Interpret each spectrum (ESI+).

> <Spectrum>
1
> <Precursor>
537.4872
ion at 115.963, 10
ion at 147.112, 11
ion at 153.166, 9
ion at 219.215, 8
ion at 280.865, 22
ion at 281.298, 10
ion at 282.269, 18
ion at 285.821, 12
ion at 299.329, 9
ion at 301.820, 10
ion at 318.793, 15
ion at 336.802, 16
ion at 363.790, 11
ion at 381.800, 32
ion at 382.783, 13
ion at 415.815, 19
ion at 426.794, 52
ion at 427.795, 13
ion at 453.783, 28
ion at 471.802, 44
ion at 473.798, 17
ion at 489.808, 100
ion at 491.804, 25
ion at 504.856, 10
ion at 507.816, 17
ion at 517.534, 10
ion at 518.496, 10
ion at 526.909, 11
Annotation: Ion formula probably C34H65O4+. This ion alone may not settle the call. Some main peaks are unassigned, so the spectrum may be mixed. Retention 6.9 min.

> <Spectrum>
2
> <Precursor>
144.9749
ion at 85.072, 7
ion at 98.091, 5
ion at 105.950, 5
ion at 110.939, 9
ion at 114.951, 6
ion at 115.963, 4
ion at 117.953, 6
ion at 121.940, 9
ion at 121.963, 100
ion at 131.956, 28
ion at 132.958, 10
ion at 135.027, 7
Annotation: Likely inorganic or metal-containing ion. A better scan would help confirm this. Estimated probability 0.74. Retention 6.9 min.

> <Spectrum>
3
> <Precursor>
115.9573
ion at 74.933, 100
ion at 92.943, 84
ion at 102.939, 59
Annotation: Likely inorganic or metal-containing ion. A better scan would help confirm this. Estimated probability 0.78. Retention 7.0 min.

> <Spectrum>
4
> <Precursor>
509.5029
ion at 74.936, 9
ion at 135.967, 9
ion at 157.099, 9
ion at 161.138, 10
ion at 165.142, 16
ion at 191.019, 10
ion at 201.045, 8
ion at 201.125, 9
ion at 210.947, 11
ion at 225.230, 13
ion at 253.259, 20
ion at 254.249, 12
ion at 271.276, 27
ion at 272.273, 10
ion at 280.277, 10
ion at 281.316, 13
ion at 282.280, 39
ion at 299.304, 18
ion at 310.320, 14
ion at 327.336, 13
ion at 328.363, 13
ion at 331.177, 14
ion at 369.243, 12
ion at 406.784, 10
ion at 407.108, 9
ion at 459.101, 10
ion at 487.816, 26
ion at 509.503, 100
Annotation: Ion formula C32H65N2O2+; adduct and structure open. A better scan would help confirm this. Retention 7.1 min.

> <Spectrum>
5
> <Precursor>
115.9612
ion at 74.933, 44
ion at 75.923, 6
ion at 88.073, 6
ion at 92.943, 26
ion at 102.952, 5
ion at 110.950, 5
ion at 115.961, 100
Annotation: Likely inorganic or metal-containing ion. A better scan would help confirm this. Estimated probability 0.77. Retention 7.1 min.

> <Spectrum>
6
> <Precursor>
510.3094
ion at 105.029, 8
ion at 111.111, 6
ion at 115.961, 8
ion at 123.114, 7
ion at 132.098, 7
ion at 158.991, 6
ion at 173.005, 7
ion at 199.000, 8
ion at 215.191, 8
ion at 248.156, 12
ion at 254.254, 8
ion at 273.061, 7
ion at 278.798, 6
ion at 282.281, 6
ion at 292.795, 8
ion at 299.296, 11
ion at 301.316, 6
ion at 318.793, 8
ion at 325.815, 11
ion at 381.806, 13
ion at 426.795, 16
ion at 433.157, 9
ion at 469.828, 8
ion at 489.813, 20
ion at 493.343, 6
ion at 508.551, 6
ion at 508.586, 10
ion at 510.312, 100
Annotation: Ion formula probably C33H40N3O2+. A better scan would help confirm this. Retention 7.1 min.

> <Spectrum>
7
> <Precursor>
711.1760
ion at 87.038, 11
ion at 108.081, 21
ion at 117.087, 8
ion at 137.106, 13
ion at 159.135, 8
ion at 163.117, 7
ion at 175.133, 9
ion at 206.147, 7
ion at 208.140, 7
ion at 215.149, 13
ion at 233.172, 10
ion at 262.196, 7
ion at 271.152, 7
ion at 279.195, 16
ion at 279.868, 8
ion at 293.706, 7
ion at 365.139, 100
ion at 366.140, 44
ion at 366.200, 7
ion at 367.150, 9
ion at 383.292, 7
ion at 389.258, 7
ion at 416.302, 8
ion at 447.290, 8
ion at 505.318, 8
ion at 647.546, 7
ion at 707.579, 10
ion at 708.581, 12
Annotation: Fragments with one fitting formula: 108.081 C7H10N+. No formula scored well. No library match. Retention 7.1 min.

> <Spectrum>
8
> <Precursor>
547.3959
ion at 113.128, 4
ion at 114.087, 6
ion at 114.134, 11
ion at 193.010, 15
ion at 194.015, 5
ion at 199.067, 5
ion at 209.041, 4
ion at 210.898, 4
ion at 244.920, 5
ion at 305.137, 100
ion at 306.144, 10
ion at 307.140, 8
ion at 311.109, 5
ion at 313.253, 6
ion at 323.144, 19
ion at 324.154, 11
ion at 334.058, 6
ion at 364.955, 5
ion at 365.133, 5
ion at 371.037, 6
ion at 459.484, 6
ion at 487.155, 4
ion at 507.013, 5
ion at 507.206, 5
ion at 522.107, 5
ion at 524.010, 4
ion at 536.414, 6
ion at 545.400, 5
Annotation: [M+H]+ of C33H54O6; a weak lead is Tris(2-ethylhexyl)trimellitate, CCCCC(CC)COC(=O)c1ccc(C(=O)OCC(CC)CCCC)c(C(=O)OCC(CC)CCCC)c1 or something close to it. Estimated probability 0.52. Retention 7.2 min.
Fragment ions: 209.041 C10H9O5+ | 305.137 C17H21O5+ | 313.253 C22H33O+ | 323.144 C17H23O6+
Chance of each structure for C33H54O6 [M+H]+: Tris(2-ethylhexyl)trimellitate, CCCCC(CC)COC(=O)c1ccc(C(=O)OCC(CC)CCCC)c(C(=O)OCC(CC)CCCC)c1 (0.44) | trioctyl benzene-1,2,4-tricarboxylate, CCCCCCCCOC(=O)c1ccc(C(=O)OCCCCCCCC)c(C(=O)OCCCCCCCC)c1 (0.19) | CCCCCC(C)COC(=O)c1ccc(C(=O)OCCC(C)CCCC)c(C(=O)OCCCCC(C)CC)c1 (0.04) | something else (0.33)

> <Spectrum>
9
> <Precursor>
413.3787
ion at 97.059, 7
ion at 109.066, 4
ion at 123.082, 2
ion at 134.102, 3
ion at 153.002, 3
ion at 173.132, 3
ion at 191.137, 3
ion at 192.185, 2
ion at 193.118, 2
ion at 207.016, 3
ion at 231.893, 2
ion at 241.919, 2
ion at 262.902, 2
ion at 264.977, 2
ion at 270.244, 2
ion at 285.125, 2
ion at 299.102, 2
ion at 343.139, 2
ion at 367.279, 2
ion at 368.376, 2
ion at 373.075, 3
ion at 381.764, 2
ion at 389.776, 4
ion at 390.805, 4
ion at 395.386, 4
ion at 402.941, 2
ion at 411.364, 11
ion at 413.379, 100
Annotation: Ion formula probably C29H49O+. A better scan would help confirm this. Retention 7.2 min.

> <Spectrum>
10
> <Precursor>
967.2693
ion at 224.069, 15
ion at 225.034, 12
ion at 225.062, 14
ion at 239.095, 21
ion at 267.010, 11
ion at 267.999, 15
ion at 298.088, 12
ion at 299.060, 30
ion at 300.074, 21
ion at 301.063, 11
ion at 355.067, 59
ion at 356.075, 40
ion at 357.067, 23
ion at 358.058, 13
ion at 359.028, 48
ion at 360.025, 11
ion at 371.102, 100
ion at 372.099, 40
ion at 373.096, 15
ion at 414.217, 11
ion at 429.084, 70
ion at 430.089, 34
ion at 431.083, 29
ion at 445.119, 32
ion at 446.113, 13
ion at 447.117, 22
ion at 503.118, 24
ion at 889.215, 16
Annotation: Likely siloxane background ion. A better scan would help confirm this. Estimated probability 0.93. Retention 7.3 min.

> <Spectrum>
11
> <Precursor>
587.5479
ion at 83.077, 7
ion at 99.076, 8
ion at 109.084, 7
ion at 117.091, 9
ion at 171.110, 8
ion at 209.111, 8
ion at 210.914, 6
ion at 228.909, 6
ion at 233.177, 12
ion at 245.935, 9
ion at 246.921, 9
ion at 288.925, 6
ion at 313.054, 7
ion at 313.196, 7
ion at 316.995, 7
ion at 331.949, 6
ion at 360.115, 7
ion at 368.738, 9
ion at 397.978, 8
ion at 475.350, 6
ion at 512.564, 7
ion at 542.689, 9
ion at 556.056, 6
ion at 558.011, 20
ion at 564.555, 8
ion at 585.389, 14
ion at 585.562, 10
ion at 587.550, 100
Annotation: Ion formula C36H72N2NaO2+; adduct and structure open. This ion alone may not settle the call. Retention 7.4 min.

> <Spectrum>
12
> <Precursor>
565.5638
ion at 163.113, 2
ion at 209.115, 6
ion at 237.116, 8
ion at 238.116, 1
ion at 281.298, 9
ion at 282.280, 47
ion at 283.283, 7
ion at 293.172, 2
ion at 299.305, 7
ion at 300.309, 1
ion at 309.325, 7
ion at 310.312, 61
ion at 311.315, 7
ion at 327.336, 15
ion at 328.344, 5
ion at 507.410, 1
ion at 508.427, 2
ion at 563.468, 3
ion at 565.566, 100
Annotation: [M+H]+ of C36H72N2O2; probably N-[2-(hexadecanoylamino)ethyl]octadecanamide, CCCCCCCCCCCCCCCCCC(=O)NCCNC(=O)CCCCCCCCCCCCCCC or a near isomer. Estimated probability 0.71. Retention 7.4 min.
Fragment ions: 282.280 C18H36NO+ | 299.305 C18H39N2O+ | 309.325 C20H41N2+ | 310.312 C20H40NO+ | 327.336 C20H43N2O+ | 565.566 C36H73N2O2+ precursor
Chance of each structure for C36H72N2O2 [M+H]+: N-[2-(hexadecanoylamino)ethyl]octadecanamide, CCCCCCCCCCCCCCCCCC(=O)NCCNC(=O)CCCCCCCCCCCCCCC (0.71) | something else (0.29)

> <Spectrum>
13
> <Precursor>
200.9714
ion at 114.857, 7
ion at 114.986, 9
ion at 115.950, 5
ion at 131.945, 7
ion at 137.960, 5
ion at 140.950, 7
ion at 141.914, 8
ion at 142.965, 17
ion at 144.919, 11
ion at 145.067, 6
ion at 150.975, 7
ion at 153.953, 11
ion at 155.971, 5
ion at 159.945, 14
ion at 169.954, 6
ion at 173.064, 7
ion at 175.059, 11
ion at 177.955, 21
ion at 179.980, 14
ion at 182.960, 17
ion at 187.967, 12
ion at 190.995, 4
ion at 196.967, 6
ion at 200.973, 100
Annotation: Likely inorganic or metal-containing ion. A better scan would help confirm this. Estimated probability 0.78. Retention 7.4 min.

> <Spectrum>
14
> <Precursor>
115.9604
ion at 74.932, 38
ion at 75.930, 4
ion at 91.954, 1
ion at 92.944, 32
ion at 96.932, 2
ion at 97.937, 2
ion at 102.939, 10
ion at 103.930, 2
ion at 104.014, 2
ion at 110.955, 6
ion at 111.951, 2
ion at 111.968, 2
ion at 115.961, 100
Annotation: Likely inorganic or metal-containing ion. A better scan would help confirm this. Estimated probability 0.78. Retention 7.5 min.

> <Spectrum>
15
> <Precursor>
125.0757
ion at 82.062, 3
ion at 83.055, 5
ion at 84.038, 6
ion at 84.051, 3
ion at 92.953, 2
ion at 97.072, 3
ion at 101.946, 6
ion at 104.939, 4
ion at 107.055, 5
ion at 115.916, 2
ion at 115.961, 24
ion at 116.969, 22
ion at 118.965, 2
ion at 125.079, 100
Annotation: Likely inorganic or metal-containing ion. A better scan would help confirm this. Estimated probability 0.78. Retention 7.5 min.

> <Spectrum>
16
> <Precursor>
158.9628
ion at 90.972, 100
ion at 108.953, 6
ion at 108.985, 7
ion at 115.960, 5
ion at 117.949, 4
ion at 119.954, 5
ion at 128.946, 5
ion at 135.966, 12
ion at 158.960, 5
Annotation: Likely inorganic or metal-containing ion. Estimated probability 0.80. Retention 7.5 min.

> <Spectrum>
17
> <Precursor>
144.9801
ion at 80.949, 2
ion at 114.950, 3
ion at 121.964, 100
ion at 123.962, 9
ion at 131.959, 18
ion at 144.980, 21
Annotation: Likely inorganic or metal-containing ion. Estimated probability 0.80. Retention 7.5 min.

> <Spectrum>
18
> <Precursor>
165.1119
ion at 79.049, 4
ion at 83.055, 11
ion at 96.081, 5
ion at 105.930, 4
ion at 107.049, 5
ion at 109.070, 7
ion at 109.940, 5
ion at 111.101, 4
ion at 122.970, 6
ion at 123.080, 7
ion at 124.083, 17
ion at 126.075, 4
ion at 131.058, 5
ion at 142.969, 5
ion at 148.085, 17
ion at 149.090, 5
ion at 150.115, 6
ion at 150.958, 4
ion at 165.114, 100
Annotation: Ion formula probably C8H13N4+. A better scan would help confirm this. Retention 7.5 min.

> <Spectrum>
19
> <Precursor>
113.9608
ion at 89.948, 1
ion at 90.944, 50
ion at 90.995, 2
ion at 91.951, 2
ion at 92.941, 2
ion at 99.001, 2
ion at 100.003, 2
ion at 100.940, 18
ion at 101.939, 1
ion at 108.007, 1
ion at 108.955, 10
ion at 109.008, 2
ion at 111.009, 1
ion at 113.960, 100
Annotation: Likely inorganic or metal-containing ion. Estimated probability 0.80. Retention 7.5 min.

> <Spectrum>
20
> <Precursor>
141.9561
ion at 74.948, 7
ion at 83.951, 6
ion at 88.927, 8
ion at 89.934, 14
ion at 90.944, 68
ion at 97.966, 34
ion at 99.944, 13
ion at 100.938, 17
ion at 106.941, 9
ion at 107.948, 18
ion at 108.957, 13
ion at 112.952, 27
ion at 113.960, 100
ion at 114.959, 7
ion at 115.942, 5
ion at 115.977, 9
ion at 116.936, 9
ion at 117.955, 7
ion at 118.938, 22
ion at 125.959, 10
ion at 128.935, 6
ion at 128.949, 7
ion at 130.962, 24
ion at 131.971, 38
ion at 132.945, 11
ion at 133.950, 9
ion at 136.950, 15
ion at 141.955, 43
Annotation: Likely inorganic or metal-containing ion. Estimated probability 0.80. Retention 7.6 min.

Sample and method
Organism: Homo sapiens
Acquired on: maXis
Study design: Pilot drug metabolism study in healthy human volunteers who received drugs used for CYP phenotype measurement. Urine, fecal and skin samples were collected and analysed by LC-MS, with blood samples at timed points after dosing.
Sample: material: skin; clinical group: healthy
Study: DrugMetabolism
